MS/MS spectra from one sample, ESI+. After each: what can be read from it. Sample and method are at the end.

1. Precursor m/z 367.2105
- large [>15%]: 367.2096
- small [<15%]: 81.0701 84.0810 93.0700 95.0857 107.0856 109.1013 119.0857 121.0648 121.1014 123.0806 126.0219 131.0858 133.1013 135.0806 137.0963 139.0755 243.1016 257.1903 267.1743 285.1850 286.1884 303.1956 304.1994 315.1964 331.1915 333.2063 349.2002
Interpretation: Precursor loses H2O to 349.2002, CH2O2 + H2O to 303.1956. Fragments with one fitting formula: 137.0963 C9H13O+, 135.0806 C9H11O+, 133.1013 C10H13+, 131.0858 C10H11+, 123.0806 C8H11O+, 121.0648 C8H9O+, 119.0857 C9H11+, 109.1013 C8H13+, 107.0856 C8H11+, 95.0857 C7H11+, 93.0700 C7H9+, 84.0810 C5H10N+, 81.0701 C6H9+. Often a marker: 84.0810 (lysine or pipecolate immonium); isomers are possible. Retention time: 182 s.

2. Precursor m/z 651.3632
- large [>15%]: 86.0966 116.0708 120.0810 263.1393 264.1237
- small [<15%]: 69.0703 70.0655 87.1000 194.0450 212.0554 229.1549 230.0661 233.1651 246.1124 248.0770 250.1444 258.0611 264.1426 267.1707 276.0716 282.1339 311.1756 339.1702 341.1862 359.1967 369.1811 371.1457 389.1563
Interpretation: Fragments with one fitting formula: 120.0810 C8H10N+, 116.0708 C5H10NO2+, 86.0966 C5H12N+, 70.0655 C4H8N+, 69.0703 C5H9+. Often a marker: 120.0810 (phenylalanine immonium), 86.0966 (leucine or isoleucine immonium); isomers are possible. Retention time: 187 s.

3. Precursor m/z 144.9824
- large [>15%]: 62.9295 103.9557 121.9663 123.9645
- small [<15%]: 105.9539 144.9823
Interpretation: Reads as inorganic or metal-containing ion. Retention time: 188 s.

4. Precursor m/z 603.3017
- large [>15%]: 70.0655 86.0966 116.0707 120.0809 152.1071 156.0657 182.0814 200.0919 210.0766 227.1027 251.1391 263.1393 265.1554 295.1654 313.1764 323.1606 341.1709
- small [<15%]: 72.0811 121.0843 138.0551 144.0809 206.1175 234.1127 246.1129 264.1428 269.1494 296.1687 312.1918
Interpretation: Ion C30H43N4O9+, likely [M+H]+ of C30H42N4O9; structure open. Class: Carboxylic acids and derivatives. Retention time: 194 s.
Assigned peaks: 70.0655 = C4H8N+ | 72.0811 = C4H10N+ | 86.0966 = C5H12N+ | 116.0707 = C5H10NO2+ | 120.0809 = C8H10N+ | 138.0551 = C7H8NO2+ | 144.0809 = C10H10N+ | 152.1071 = C9H14NO+ | 156.0657 = C7H10NO3+ | 182.0814 = C9H12NO3+ | 200.0919 = C9H14NO4+ | 206.1175 = C12H16NO2+ | 210.0766 = C10H12NO4+ | 227.1027 = C10H15N2O4+ | 234.1127 = C13H16NO3+ | 246.1129 = C14H16NO3+ | 251.1391 = C13H19N2O3+ | 263.1393 = C14H19N2O3+ | 265.1554 = C14H21N2O3+ | 269.1494 = C13H21N2O4+ | 295.1654 = C15H23N2O4+ | 312.1918 = C15H26N3O4+ | 313.1764 = C15H25N2O5+ | 323.1606 = C16H23N2O5+ | 341.1709 = C16H25N2O6+

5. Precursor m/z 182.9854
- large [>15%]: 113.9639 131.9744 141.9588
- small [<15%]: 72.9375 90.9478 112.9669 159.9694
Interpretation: Reads as inorganic or metal-containing ion. Retention time: 194 s.

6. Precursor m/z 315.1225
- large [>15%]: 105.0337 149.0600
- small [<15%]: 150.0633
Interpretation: Likely Diethylene glycol dibenzoate, O=C(OCCOCCOC(=O)c1ccccc1)c1ccccc1 (C18H18O5, [M+H]+). Retention time: 195 s.
Assigned peaks: 105.0337 = C7H5O+ benzoyl | 149.0600 = C9H9O2+
Ranked candidates for C18H18O5 [M+H]+: 0.84 Diethylene glycol dibenzoate, O=C(OCCOCCOC(=O)c1ccccc1)c1ccccc1 | 0.16 something else

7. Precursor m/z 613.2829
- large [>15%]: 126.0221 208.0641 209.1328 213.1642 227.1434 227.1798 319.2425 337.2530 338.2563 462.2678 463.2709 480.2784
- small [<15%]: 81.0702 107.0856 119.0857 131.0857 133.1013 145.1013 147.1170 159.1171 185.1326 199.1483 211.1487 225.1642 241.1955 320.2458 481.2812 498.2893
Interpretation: Ion formula C26H49N2O10S2+; adduct and structure open. Retention time: 199 s.
Assigned peaks: 81.0702 = C6H9+ | 107.0856 = C8H11+ | 119.0857 = C9H11+ | 126.0221 = C2H8NO3S+ | 131.0857 = C10H11+ | 133.1013 = C10H13+ | 145.1013 = C11H13+ | 147.1170 = C11H15+ | 159.1171 = C12H15+ | 185.1326 = C14H17+ | 199.1483 = C15H19+ | 208.0641 = C7H14NO4S+ | 211.1487 = C16H19+ | 213.1642 = C16H21+ | 225.1642 = C17H21+ | 227.1434 = C16H19O+ | 227.1798 = C17H23+ | 241.1955 = C18H25+

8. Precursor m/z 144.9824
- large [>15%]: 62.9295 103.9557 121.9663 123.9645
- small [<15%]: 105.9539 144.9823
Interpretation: Reads as inorganic or metal-containing ion. Retention time: 199 s.

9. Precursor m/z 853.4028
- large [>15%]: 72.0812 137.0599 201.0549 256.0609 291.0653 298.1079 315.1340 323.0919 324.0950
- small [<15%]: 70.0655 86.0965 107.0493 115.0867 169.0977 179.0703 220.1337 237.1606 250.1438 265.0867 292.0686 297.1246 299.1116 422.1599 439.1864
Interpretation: Fragments with one fitting formula: 137.0599 C8H9O2+, 107.0493 C7H7O+, 72.0812 C4H10N+, 70.0655 C4H8N+. Retention time: 201 s.

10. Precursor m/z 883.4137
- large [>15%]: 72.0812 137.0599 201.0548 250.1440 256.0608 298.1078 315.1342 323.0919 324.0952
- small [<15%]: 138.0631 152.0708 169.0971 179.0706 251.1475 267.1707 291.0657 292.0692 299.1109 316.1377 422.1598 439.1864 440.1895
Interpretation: Fragments with one fitting formula: 137.0599 C8H9O2+, 72.0812 C4H10N+. Retention time: 202 s.

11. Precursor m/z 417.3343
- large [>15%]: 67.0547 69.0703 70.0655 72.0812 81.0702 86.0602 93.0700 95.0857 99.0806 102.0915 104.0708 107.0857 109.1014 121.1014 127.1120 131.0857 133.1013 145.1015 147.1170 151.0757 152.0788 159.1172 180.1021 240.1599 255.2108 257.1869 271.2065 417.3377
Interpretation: Fragments with one fitting formula: 159.1172 C12H15+, 151.0757 C9H11O2+, 147.1170 C11H15+, 145.1015 C11H13+, 133.1013 C10H13+, 131.0857 C10H11+, 127.1120 C8H15O+, 109.1014 C8H13+, 107.0857 C8H11+, 104.0708 C4H10NO2+, 102.0915 C5H12NO+, 99.0806 C6H11O+, 95.0857 C7H11+, 93.0700 C7H9+, 86.0602 C4H8NO+, 81.0702 C6H9+, 72.0812 C4H10N+, 70.0655 C4H8N+, 69.0703 C5H9+, 67.0547 C5H7+. Often a marker: 70.0655 (proline immonium); isomers are possible. Retention time: 203 s.

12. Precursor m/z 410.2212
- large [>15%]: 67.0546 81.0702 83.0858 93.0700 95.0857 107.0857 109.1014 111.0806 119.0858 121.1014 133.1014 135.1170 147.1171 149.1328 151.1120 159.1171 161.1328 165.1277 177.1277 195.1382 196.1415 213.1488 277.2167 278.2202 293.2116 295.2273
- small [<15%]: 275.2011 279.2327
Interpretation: Tentative composition C18H36NO7S+. This scan alone may not settle the call. Retention time: 205 s.
Assigned peaks: 67.0546 = C5H7+ | 81.0702 = C6H9+ | 83.0858 = C6H11+ | 93.0700 = C7H9+ | 95.0857 = C7H11+ | 107.0857 = C8H11+ | 109.1014 = C8H13+ | 111.0806 = C7H11O+ | 119.0858 = C9H11+ | 133.1014 = C10H13+ | 135.1170 = C10H15+ | 147.1171 = C11H15+ | 149.1328 = C11H17+ | 151.1120 = C10H15O+ | 159.1171 = C12H15+ | 161.1328 = C12H17+ | 165.1277 = C11H17O+ | 177.1277 = C12H17O+ | 195.1382 = C12H19O2+ | 213.1488 = C12H21O3+

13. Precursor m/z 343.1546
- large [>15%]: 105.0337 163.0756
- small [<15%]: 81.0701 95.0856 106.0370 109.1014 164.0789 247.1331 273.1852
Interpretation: Tentatively Di(propylene glycol) dibenzoate, CC(COCC(C)OC(=O)c1ccccc1)OC(=O)c1ccccc1 (C20H22O5, [M+H]+). Retention time: 206 s.
Assigned peaks: 81.0701 = C6H9+ | 105.0337 = C7H5O+ | 163.0756 = C10H11O2+
Ranked candidates for C20H22O5 [M+H]+: 0.59 Di(propylene glycol) dibenzoate, CC(COCC(C)OC(=O)c1ccccc1)OC(=O)c1ccccc1 | 0.11 2-(2-benzoyloxypropoxy)propyl benzoate, CC(COC(=O)c1ccccc1)OCC(C)OC(=O)c1ccccc1 | 0.10 3-(3-benzoyloxypropoxy)propyl benzoate, O=C(OCCCOCCCOC(=O)c1ccccc1)c1ccccc1 | 0.09 2-(1-benzoyloxypropan-2-yloxy)propyl benzoate, CC(COC(=O)c1ccccc1)OC(C)COC(=O)c1ccccc1 | 0.11 something else

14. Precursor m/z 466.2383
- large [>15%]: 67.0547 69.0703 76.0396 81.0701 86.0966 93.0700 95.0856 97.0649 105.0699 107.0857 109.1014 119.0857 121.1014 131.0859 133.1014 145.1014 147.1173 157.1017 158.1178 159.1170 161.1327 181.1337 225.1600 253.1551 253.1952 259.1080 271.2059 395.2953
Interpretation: Fragments with one fitting formula: 161.1327 C12H17+, 159.1170 C12H15+, 158.1178 C8H16NO2+, 157.1017 C12H13+, 147.1173 C11H15+, 145.1014 C11H13+, 133.1014 C10H13+, 131.0859 C10H11+, 119.0857 C9H11+, 109.1014 C8H13+, 107.0857 C8H11+, 105.0699 C8H9+, 97.0649 C6H9O+, 95.0856 C7H11+, 93.0700 C7H9+, 86.0966 C5H12N+, 81.0701 C6H9+, 76.0396 C2H6NO2+, 69.0703 C5H9+, 67.0547 C5H7+. Often a marker: 86.0966 (leucine or isoleucine immonium); isomers are possible. Tentative formulas, best first: C23H36N3O5S+ (score 0.09, explains 96%). Retention time: 207 s.

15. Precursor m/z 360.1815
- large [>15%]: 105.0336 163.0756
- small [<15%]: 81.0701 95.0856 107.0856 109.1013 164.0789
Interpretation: Tentatively Di(propylene glycol) dibenzoate, CC(COCC(C)OC(=O)c1ccccc1)OC(=O)c1ccccc1 (C20H22O5, [M+NH4]+). Class: Benzene and substituted derivatives. Retention time: 212 s.
Assigned peaks: 81.0701 = C6H9+ | 95.0856 = C7H11+ | 105.0336 = C7H5O+ | 109.1013 = C8H13+ | 163.0756 = C10H11O2+
Ranked candidates for C20H22O5 [M+NH4]+: 0.61 Di(propylene glycol) dibenzoate, CC(COCC(C)OC(=O)c1ccccc1)OC(=O)c1ccccc1 | 0.14 2-(2-benzoyloxypropoxy)propyl benzoate, CC(COC(=O)c1ccccc1)OCC(C)OC(=O)c1ccccc1 | 0.06 2-(1-benzoyloxypropan-2-yloxy)propyl benzoate, CC(COC(=O)c1ccccc1)OC(C)COC(=O)c1ccccc1 | 0.04 3-(3-benzoyloxypropoxy)propyl benzoate, O=C(OCCCOCCCOC(=O)c1ccccc1)c1ccccc1 | 0.15 something else

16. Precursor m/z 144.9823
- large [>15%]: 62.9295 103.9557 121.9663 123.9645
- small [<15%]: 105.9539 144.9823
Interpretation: Reads as inorganic or metal-containing ion. Retention time: 220 s.

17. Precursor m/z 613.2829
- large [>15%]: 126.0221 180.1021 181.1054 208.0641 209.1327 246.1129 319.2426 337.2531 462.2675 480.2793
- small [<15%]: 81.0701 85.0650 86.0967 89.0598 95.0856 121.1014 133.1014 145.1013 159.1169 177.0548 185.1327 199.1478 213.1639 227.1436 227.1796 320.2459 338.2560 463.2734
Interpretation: [M+NH4]+ of C26H45NO10S2; a weak lead is 3-Sulfocholyltaurine, CC(CCC(=O)NCCS(=O)(=O)O)C1CCC2C3C(O)CC4CC(OS(=O)(=O)O)CCC4(C)C3CC(O)C12C or something close to it. Class: Steroids and steroid derivatives. Retention time: 221 s.
Assigned peaks: 81.0701 = C6H9+ | 85.0650 = C5H9O+ | 86.0967 = C5H12N+ | 89.0598 = C4H9O2+ | 95.0856 = C7H11+ | 126.0221 = C2H8NO3S+ | 133.1014 = C10H13+ | 145.1013 = C11H13+ | 159.1169 = C12H15+ | 177.0548 = C10H9O3+ | 180.1021 = C10H14NO2+ | 185.1327 = C14H17+ | 199.1478 = C15H19+ | 208.0641 = C7H14NO4S+ | 213.1639 = C16H21+ | 227.1436 = C16H19O+ | 227.1796 = C17H23+ | 246.1129 = C14H16NO3+
Ranked candidates for C26H45NO10S2 [M+NH4]+: 0.13 3-Sulfocholyltaurine, CC(CCC(=O)NCCS(=O)(=O)O)C1CCC2C3C(O)CC4CC(OS(=O)(=O)O)CCC4(C)C3CC(O)C12C | 0.06 CC(CCC(=O)NCCS(=O)(=O)O)C1CCC2C3C(OS(=O)(=O)O)CC4CC(O)CCC4(C)C3CC(O)C12C | 0.04 CC(CCC(=O)NCCS(=O)(=O)O)C1CCC2C3C(OS(=O)(=O)O)C(O)C4CC(O)CCC4(C)C3CCC12C | 0.77 something else

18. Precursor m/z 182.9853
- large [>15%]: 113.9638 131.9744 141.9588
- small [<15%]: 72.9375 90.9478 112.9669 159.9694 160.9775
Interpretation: Reads as inorganic or metal-containing ion. Retention time: 222 s.

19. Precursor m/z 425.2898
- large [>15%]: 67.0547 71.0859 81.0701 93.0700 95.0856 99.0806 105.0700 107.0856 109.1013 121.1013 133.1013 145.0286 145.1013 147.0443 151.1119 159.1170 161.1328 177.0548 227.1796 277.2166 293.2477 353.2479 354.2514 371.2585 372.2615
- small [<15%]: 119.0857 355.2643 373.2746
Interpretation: Tentative composition C24H41O6+. Class: Steroids and steroid derivatives. Retention time: 223 s.
Assigned peaks: 67.0547 = C5H7+ | 71.0859 = C5H11+ | 81.0701 = C6H9+ | 93.0700 = C7H9+ | 95.0856 = C7H11+ | 99.0806 = C6H11O+ | 105.0700 = C8H9+ | 107.0856 = C8H11+ | 109.1013 = C8H13+ | 119.0857 = C9H11+ | 133.1013 = C10H13+ | 145.0286 = C9H5O2+ | 145.1013 = C11H13+ | 147.0443 = C9H7O2+ | 151.1119 = C10H15O+ | 159.1170 = C12H15+ | 161.1328 = C12H17+ | 177.0548 = C10H9O3+ | 227.1796 = C17H23+ | 277.2166 = C18H29O2+ | 293.2477 = C19H33O2+ | 353.2479 = C24H33O2+ | 371.2585 = C24H35O3+

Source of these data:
Species: Mus musculus
Acquired on: Q Exactive
Preparation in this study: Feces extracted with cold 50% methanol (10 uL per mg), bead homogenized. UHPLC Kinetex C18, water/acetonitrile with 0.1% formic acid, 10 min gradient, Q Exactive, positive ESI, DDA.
Material: feces
Method: C18 positive mode DDA Q Exactive
Study: Maternal Infant Mouse Antibiotics
